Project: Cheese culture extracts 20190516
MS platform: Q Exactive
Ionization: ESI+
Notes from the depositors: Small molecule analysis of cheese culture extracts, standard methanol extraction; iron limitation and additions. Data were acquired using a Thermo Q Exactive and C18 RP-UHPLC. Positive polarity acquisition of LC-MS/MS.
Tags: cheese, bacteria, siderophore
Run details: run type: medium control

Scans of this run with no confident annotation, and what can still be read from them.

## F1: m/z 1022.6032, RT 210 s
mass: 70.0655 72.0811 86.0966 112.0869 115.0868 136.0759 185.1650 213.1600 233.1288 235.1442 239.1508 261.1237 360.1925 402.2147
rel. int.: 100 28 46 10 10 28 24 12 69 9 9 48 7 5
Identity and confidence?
Low-mass fragments fit 136.0759 C8H10NO+, 115.0868 C5H11N2O+, 112.0869 C5H10N3+, 86.0966 C5H12N+, 72.0811 C4H10N+, 70.0655 C4H8N+. Formula: undetermined. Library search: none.

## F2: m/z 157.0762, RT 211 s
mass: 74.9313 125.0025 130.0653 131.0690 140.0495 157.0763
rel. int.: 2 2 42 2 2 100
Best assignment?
C10H9N2+; most likely C10H8N2 as [M+H]+. No structure assigned.
Fragment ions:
- 157.0763: precursor
- 140.0495: C10H6N+ (NH3 lost)
- 130.0653: C9H8N+ (HCN lost)

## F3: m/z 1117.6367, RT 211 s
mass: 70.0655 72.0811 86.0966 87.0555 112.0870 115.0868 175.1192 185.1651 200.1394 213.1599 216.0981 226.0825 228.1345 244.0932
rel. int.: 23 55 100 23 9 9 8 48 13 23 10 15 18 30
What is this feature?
Low-mass fragments fit 115.0868 C5H11N2O+, 112.0870 C5H10N3+, 87.0555 C3H7N2O+, 86.0966 C5H12N+, 72.0811 C4H10N+, 70.0655 C4H8N+. Formula: undetermined. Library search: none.

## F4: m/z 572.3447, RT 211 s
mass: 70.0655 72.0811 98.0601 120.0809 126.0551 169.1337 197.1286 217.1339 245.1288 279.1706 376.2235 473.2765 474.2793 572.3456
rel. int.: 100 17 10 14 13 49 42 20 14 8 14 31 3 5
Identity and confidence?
Tentatively CC(C)CC(NC(=O)C(Cc1ccccc1)NC(=O)C1CCCN1C(=O)C1CCCN1C(=O)C(N)C(C)C)C(=O)O or a related isomer (C30H45N5O6, [M+H]+).
Structure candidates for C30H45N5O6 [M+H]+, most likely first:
- CC(C)CC(NC(=O)C(Cc1ccccc1)NC(=O)C1CCCN1C(=O)C1CCCN1C(=O)C(N)C(C)C)C(=O)O (0.62)
- none of these (0.38)
Fragment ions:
- 572.3456: precursor
- 473.2765: C25H37N4O5+ (C5H9NO lost)
- 376.2235: C20H30N3O4+
- 279.1706: C15H23N2O3+
- 245.1288: C14H17N2O2+
- 217.1339: C13H17N2O+
- 197.1286: C10H17N2O2+
- 169.1337: C9H17N2O+
- 126.0551: C6H8NO2+
- 120.0809: C8H10N+
- 98.0601: C5H8NO+
- 72.0811: C4H10N+
- 70.0655: C4H8N+

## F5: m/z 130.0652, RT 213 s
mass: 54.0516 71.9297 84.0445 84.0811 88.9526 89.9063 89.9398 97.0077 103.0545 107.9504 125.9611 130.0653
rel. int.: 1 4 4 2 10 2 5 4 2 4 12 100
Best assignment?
Tentative composition C9H8N+.

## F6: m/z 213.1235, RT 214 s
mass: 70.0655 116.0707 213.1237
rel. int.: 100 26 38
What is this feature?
Tentatively Pro-Pro, O=C(O)C1CCCN1C(=O)C1CCCN1 or a related isomer (C10H16N2O3, [M+H]+).
Structure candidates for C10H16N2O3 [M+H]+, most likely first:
- Pro-Pro, O=C(O)C1CCCN1C(=O)C1CCCN1 (0.43)
- none of these (0.57)
Fragment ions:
- 213.1237: precursor
- 116.0707: C5H10NO2+ (C5H7NO lost)
- 70.0655: C4H8N+

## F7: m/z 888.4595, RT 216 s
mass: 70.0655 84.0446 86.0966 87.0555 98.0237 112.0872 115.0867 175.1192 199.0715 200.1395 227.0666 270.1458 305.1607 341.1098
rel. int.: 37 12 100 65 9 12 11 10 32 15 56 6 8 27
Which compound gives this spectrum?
Low-mass fragments fit 115.0867 C5H11N2O+, 112.0872 C5H10N3+, 98.0237 C4H4NO2+, 87.0555 C3H7N2O+, 86.0966 C5H12N+, 84.0446 C4H6NO+, 70.0655 C4H8N+. Formula: undetermined. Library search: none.

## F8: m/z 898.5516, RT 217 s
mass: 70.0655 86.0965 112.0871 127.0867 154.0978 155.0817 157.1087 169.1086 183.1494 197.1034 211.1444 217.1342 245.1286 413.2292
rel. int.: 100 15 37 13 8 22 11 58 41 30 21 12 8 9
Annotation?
Tentatively CCC(C)C(NC(=O)C1CCCN1C(=O)C(Cc1ccccc1)NC(=O)C1CCCN1C(=O)CNC(=O)C(N)CCCN=C(N)N)C(=O)NC(CC(C)C)C(=O)NC(C(=O)O)C(C)C or a related isomer (C44H71N11O9, [M+H]+).
Structure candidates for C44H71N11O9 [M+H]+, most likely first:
- CCC(C)C(NC(=O)C1CCCN1C(=O)C(Cc1ccccc1)NC(=O)C1CCCN1C(=O)CNC(=O)C(N)CCCN=C(N)N)C(=O)NC(CC(C)C)C(=O)NC(C(=O)O)C(C)C (0.15)
- CCC(C)C(NC(=O)C(NC(=O)C1CCCN1C(=O)C(Cc1ccccc1)NC(=O)C1CCCN1C(=O)CNC(=O)C(N)CCCN=C(N)N)C(C)CC)C(=O)NC(C(=O)O)C(C)C (0.04)
- CC(C)CC(NC(=O)C(CC(C)C)NC(=O)C1CCCN1C(=O)C(Cc1ccccc1)NC(=O)C1CCCN1C(=O)CNC(=O)C(N)CCCN=C(N)N)C(=O)NC(C(=O)O)C(C)C (in silico) (0.03)
- none of these (0.78)
Fragment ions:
- 245.1286: C14H17N2O2+
- 217.1342: C13H17N2O+
- 211.1444: C11H19N2O2+
- 197.1034: C8H13N4O2+
- 183.1494: C10H19N2O+
- 169.1086: C7H13N4O+
- 157.1087: C6H13N4O+
- 155.0817: C7H11N2O2+
- 154.0978: C7H12N3O+
- 127.0867: C6H11N2O+
- 112.0871: C5H10N3+
- 86.0965: C5H12N+
- 70.0655: C4H8N+

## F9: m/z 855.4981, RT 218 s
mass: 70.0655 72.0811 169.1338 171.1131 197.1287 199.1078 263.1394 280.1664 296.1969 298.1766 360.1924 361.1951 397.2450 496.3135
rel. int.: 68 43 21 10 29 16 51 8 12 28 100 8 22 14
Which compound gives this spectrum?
Tentatively CC(C)C(NC(=O)C(NC(=O)C1CCCN1C(=O)C(N)C(C)O)C(C)C)C(=O)NC(C(=O)N1CCCC1C(=O)N1CCCC1C(=O)NC(Cc1ccccc1)C(=O)O)C(C)C or a related isomer (C43H66N8O10, [M+H]+).
Structure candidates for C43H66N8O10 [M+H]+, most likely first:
- CC(C)C(NC(=O)C(NC(=O)C1CCCN1C(=O)C(N)C(C)O)C(C)C)C(=O)NC(C(=O)N1CCCC1C(=O)N1CCCC1C(=O)NC(Cc1ccccc1)C(=O)O)C(C)C (0.51)
- none of these (0.49)
Fragment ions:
- 298.1766: C14H24N3O4+
- 296.1969: C15H26N3O3+
- 280.1664: C14H22N3O3+
- 263.1394: C14H19N2O3+
- 199.1078: C9H15N2O3+
- 197.1287: C10H17N2O2+
- 171.1131: C8H15N2O2+
- 169.1338: C9H17N2O+
- 72.0811: C4H10N+
- 70.0655: C4H8N+

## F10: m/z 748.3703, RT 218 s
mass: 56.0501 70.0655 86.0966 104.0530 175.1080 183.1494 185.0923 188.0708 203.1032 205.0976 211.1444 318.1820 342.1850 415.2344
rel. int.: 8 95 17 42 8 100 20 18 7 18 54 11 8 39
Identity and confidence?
Tentatively CSCCC(NC(=O)C(NC(=O)C(N)C(C)O)C(C)O)C(=O)N1CCCC1C(=O)NC(CC(C)C)C(=O)NC(Cc1c[nH]c2ccccc12)C(=O)O or a related isomer (C35H53N7O9S, [M+H]+). Likely class: Carboxylic acids and derivatives.
Structure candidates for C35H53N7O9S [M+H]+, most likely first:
- CSCCC(NC(=O)C(NC(=O)C(N)C(C)O)C(C)O)C(=O)N1CCCC1C(=O)NC(CC(C)C)C(=O)NC(Cc1c[nH]c2ccccc12)C(=O)O (0.33)
- none of these (0.67)
Fragment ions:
- 318.1820: C17H24N3O3+
- 211.1444: C11H19N2O2+
- 205.0976: C11H13N2O2+
- 203.1032: C8H15N2O4+
- 185.0923: C8H13N2O3+
- 183.1494: C10H19N2O+
- 175.1080: C7H15N2O3+
- 104.0530: C4H10NS+
- 86.0966: C5H12N+
- 70.0655: C4H8N+
- 56.0501: C3H6N+

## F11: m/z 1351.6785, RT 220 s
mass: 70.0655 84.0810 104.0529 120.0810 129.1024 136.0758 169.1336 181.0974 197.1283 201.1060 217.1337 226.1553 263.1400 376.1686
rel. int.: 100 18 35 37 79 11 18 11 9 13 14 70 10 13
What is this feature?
Low-mass fragments fit 169.1336 C9H17N2O+, 136.0758 C8H10NO+, 129.1024 C6H13N2O+, 120.0810 C8H10N+, 84.0810 C5H10N+, 70.0655 C4H8N+. Formula: undetermined. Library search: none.

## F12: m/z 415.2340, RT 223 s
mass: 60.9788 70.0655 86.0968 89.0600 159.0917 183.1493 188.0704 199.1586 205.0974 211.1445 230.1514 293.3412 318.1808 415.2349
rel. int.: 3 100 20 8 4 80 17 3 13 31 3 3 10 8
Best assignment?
Tentatively CCC(C)C(NC(=O)C1CCCN1)C(=O)NC(Cc1c[nH]c2ccccc12)C(=O)O or a related isomer (C22H30N4O4, [M+H]+).
Structure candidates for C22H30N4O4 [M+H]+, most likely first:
- CC(C)CC(NC(=O)C1CCCN1)C(=O)NC(Cc1c[nH]c2ccccc12)C(=O)O (0.23)
- CCC(C)C(NC(=O)C1CCCN1)C(=O)NC(Cc1c[nH]c2ccccc12)C(=O)O (0.10)
- none of these (0.67)
Fragment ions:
- 415.2349: precursor
- 318.1808: C17H24N3O3+ (C5H7NO lost)
- 211.1445: C11H19N2O2+
- 205.0974: C11H13N2O2+
- 188.0704: C11H10NO2+
- 183.1493: C10H19N2O+
- 159.0917: C10H11N2+
- 86.0968: C5H12N+
- 70.0655: C4H8N+

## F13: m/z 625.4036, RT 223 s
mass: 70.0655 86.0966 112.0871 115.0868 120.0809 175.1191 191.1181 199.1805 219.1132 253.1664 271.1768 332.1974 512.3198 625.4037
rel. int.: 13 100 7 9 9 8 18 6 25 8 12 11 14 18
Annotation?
C29H53N8O7+; most likely C29H52N8O7 as [M+H]+. No structure assigned. A better scan would help confirm this.
Fragment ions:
- 625.4037: precursor
- 512.3198: C23H42N7O6+
- 332.1974: C18H26N3O3+
- 271.1768: C12H23N4O3+
- 253.1664: C12H21N4O2+
- 219.1132: C12H15N2O2+
- 199.1805: C11H23N2O+
- 191.1181: C11H15N2O+
- 175.1191: C6H15N4O2+
- 120.0809: C8H10N+
- 115.0868: C5H11N2O+
- 112.0871: C5H10N3+
- 86.0966: C5H12N+
- 70.0655: C4H8N+

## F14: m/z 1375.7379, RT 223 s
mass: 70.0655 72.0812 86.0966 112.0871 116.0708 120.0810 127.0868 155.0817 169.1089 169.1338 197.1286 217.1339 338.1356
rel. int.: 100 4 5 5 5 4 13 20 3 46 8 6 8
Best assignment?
Low-mass fragments fit 169.1338 C9H17N2O+, 155.0817 C7H11N2O2+, 127.0868 C6H11N2O+, 112.0871 C5H10N3+, 70.0655 C4H8N+. Formula: undetermined. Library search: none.

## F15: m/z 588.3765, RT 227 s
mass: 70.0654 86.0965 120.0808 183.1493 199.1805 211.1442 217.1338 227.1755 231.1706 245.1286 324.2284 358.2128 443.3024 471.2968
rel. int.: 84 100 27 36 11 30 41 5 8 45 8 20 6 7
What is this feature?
Tentatively CCC(C)C(NC(=O)C1CCCN1C(=O)C(N)Cc1ccccc1)C(=O)NC(CC(C)C)C(=O)NC(C(=O)O)C(C)C or a related isomer (C31H49N5O6, [M+H]+).
Structure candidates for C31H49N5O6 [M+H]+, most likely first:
- CCC(C)C(NC(=O)C(NC(=O)C1CCCN1C(=O)C(N)Cc1ccccc1)C(C)CC)C(=O)NC(C(=O)O)C(C)C (0.30)
- CCC(C)C(NC(=O)C1CCCN1C(=O)C(N)Cc1ccccc1)C(=O)NC(CC(C)C)C(=O)NC(C(=O)O)C(C)C (0.08)
- none of these (0.62)
Fragment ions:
- 471.2968: C26H39N4O4+
- 443.3024: C25H39N4O3+
- 358.2128: C20H28N3O3+
- 324.2284: C17H30N3O3+
- 245.1286: C14H17N2O2+
- 231.1706: C11H23N2O3+
- 227.1755: C12H23N2O2+
- 217.1338: C13H17N2O+
- 211.1442: C11H19N2O2+
- 199.1805: C11H23N2O+
- 183.1493: C10H19N2O+
- 120.0808: C8H10N+
- 86.0965: C5H12N+
- 70.0654: C4H8N+

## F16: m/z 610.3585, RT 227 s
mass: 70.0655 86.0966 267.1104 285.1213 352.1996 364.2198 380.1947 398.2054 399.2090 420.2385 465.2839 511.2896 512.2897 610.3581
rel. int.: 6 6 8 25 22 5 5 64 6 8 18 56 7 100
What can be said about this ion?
Tentatively CCC(C)C(NC(=O)C(NC(=O)C1CCCN1C(=O)C(N)Cc1ccccc1)C(C)CC)C(=O)NC(C(=O)O)C(C)C or a related isomer (C31H49N5O6, [M+Na]+).
Fragment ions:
- 610.3581: precursor
- 511.2896: C26H40N4NaO5+ (C5H9NO lost)
- 465.2839: C25H38N4NaO3+
- 398.2054: C20H29N3NaO4+
- 380.1947: C20H27N3NaO3+
- 364.2198: C14H30N5O6+
- 352.1996: C19H27N3NaO2+
- 285.1213: C14H18N2NaO3+
- 267.1104: C14H16N2NaO2+
- 86.0966: C5H12N+
- 70.0655: C4H8N+

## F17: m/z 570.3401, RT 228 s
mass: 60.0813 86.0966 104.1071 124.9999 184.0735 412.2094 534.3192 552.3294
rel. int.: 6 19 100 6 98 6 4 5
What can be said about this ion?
Tentatively the lipid LPC 18:1;O3 (C26H52NO10P, [M+H]+).
Fragment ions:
- 552.3294: C26H51NO9P+ (H2O lost)
- 412.2094: C17H35NO8P+
- 184.0735: C5H15NO4P+
- 124.9999: C2H6O4P+
- 104.1071: C5H14NO+
- 86.0966: C5H12N+
- 60.0813: C3H10N+

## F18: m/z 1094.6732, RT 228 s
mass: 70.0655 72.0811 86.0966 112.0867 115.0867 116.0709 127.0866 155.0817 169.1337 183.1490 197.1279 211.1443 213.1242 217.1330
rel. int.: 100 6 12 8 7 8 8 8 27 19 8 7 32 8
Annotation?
Low-mass fragments fit 169.1337 C9H17N2O+, 155.0817 C7H11N2O2+, 127.0866 C6H11N2O+, 116.0709 C5H10NO2+, 115.0867 C5H11N2O+, 112.0867 C5H10N3+, 86.0966 C5H12N+, 72.0811 C4H10N+, 70.0655 C4H8N+. Formula: undetermined. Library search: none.

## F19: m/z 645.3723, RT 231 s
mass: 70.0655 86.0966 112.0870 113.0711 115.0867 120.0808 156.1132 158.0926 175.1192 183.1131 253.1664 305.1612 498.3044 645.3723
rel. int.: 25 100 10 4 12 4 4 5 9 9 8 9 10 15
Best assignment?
Low-mass fragments fit 158.0926 C6H12N3O2+, 115.0867 C5H11N2O+, 112.0870 C5H10N3+, 86.0966 C5H12N+, 70.0655 C4H8N+. Formula: undetermined. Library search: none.

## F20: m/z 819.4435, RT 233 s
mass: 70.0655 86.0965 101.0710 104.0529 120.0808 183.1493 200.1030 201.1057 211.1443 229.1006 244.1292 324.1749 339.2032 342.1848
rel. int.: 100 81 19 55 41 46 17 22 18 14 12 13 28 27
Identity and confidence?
Low-mass fragments fit 120.0808 C8H10N+, 101.0710 C4H9N2O+, 86.0965 C5H12N+, 70.0655 C4H8N+. Formula: undetermined. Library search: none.

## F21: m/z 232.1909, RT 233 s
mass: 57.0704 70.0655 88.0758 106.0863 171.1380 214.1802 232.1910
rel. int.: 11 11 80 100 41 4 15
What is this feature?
[M+H]+ of C12H25NO3, probably N,N-bis(2-hydroxyethyl)octanamide, CCCCCCCC(=O)N(CCO)CCO.
Structure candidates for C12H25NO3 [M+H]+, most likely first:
- N,N-bis(2-hydroxyethyl)octanamide, CCCCCCCC(=O)N(CCO)CCO (0.78)
- none of these (0.22)
Fragment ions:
- 232.1910: precursor
- 171.1380: C10H19O2+ (C2H7NO lost)
- 106.0863: C4H12NO2+
- 88.0758: C4H10NO+
- 70.0655: C4H8N+
- 57.0704: C4H9+

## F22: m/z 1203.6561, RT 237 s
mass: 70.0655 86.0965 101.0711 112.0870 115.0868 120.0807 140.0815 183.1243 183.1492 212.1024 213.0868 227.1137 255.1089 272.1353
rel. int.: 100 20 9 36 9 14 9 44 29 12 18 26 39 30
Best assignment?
Low-mass fragments fit 140.0815 C6H10N3O+, 120.0807 C8H10N+, 115.0868 C5H11N2O+, 112.0870 C5H10N3+, 101.0711 C4H9N2O+, 86.0965 C5H12N+, 70.0655 C4H8N+. Formula: undetermined. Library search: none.

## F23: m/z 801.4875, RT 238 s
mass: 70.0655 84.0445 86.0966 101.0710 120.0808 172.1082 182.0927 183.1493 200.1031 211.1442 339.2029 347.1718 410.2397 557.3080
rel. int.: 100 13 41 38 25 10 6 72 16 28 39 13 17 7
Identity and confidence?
Low-mass fragments fit 172.1082 C7H14N3O2+, 120.0808 C8H10N+, 101.0710 C4H9N2O+, 86.0966 C5H12N+, 84.0445 C4H6NO+, 70.0655 C4H8N+. Formula: undetermined. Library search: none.

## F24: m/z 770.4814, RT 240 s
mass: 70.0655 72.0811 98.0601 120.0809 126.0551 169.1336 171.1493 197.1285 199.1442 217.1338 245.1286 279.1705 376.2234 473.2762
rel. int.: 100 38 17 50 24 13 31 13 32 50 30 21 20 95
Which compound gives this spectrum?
C40H64N7O8+; most likely C40H63N7O8 as [M+H]+. No structure assigned.
Structure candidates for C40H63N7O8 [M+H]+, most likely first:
- CC(C)CC(NC(=O)C(Cc1ccccc1)NC(=O)C1CCCN1C(=O)C1CCCN1C(=O)C(NC(=O)C(NC(=O)C(N)C(C)C)C(C)C)C(C)C)C(=O)O (in silico) (0.13)
- CCC(C)C(NC(=O)C(Cc1ccccc1)NC(=O)C1CCCN1C(=O)C1CCCN1C(=O)C(NC(=O)C(NC(=O)C(N)C(C)C)C(C)C)C(C)C)C(=O)O (in silico) (0.03)
- none of these (0.84)
Fragment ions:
- 473.2762: C25H37N4O5+
- 376.2234: C20H30N3O4+
- 279.1705: C15H23N2O3+
- 245.1286: C14H17N2O2+
- 217.1338: C13H17N2O+
- 199.1442: C10H19N2O2+
- 197.1285: C10H17N2O2+
- 171.1493: C9H19N2O+
- 169.1336: C9H17N2O+
- 126.0551: C6H8NO2+
- 120.0809: C8H10N+
- 98.0601: C5H8NO+
- 72.0811: C4H10N+
- 70.0655: C4H8N+

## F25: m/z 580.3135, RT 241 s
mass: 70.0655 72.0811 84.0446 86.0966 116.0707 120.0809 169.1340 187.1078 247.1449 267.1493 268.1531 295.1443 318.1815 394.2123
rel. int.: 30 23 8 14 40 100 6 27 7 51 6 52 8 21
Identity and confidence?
[M+H]+ of C31H41N5O6; probably CC(NC(=O)C(NC(=O)C(Cc1ccccc1)NC(=O)C(N)Cc1ccccc1)C(C)C)C(=O)N1CCCC1C(=O)O or a near isomer. Likely class: Polypeptides.
Structure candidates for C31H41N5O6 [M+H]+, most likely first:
- CC(NC(=O)C(NC(=O)C(Cc1ccccc1)NC(=O)C(N)Cc1ccccc1)C(C)C)C(=O)N1CCCC1C(=O)O (0.74)
- none of these (0.26)
Fragment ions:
- 394.2123: C23H28N3O3+
- 318.1815: C17H24N3O3+
- 295.1443: C18H19N2O2+
- 267.1493: C17H19N2O+
- 247.1449: C14H19N2O2+
- 187.1078: C8H15N2O3+
- 169.1340: C9H17N2O+
- 120.0809: C8H10N+
- 116.0707: C5H10NO2+
- 86.0966: C5H12N+
- 84.0446: C4H6NO+
- 72.0811: C4H10N+
- 70.0655: C4H8N+

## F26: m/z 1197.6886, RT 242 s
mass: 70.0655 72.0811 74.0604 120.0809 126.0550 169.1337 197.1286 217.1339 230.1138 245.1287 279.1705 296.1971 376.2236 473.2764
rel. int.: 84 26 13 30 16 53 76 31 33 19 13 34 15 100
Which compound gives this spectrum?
Low-mass fragments fit 169.1337 C9H17N2O+, 126.0550 C6H8NO2+, 120.0809 C8H10N+, 74.0604 C3H8NO+, 72.0811 C4H10N+, 70.0655 C4H8N+. Formula: undetermined. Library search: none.

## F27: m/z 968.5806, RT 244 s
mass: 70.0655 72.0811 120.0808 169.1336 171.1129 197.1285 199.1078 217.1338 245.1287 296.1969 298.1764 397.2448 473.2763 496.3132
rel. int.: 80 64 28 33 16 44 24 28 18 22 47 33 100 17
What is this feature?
Tentatively CC(C)CC(NC(=O)C(Cc1ccccc1)NC(=O)C1CCCN1C(=O)C1CCCN1C(=O)C(NC(=O)C(NC(=O)C(NC(=O)C1CCCN1C(=O)C(N)C(C)O)C(C)C)C(C)C)C(C)C)C(=O)O or a related isomer (C49H77N9O11, [M+H]+). Likely class: Polypeptides.
Structure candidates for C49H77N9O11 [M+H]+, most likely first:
- CC(C)CC(NC(=O)C(Cc1ccccc1)NC(=O)C1CCCN1C(=O)C1CCCN1C(=O)C(NC(=O)C(NC(=O)C(NC(=O)C1CCCN1C(=O)C(N)C(C)O)C(C)C)C(C)C)C(C)C)C(=O)O (0.29)
- none of these (0.71)
Fragment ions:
- 298.1764: C14H24N3O4+
- 296.1969: C15H26N3O3+
- 245.1287: C14H17N2O2+
- 217.1338: C13H17N2O+
- 199.1078: C9H15N2O3+
- 197.1285: C10H17N2O2+
- 171.1129: C8H15N2O2+
- 169.1336: C9H17N2O+
- 120.0808: C8H10N+
- 72.0811: C4H10N+
- 70.0655: C4H8N+

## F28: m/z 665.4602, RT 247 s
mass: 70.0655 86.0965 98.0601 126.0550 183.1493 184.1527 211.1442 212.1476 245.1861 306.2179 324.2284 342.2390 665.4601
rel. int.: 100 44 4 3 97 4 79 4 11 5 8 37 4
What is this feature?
Tentative composition C34H61N6O7+.
Fragment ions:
- 665.4601: precursor
- 342.2390: C17H32N3O4+
- 324.2284: C17H30N3O3+
- 306.2179: C17H28N3O2+
- 245.1861: C12H25N2O3+
- 211.1442: C11H19N2O2+
- 183.1493: C10H19N2O+
- 86.0965: C5H12N+
- 70.0655: C4H8N+

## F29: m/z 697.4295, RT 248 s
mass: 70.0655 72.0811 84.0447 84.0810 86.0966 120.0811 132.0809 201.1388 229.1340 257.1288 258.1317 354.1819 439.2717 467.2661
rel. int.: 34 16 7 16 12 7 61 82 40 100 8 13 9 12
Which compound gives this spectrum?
Low-mass fragments fit 132.0809 C9H10N+, 120.0811 C8H10N+, 86.0966 C5H12N+, 84.0810 C5H10N+, 84.0447 C4H6NO+, 72.0811 C4H10N+, 70.0655 C4H8N+. Formula: undetermined. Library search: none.
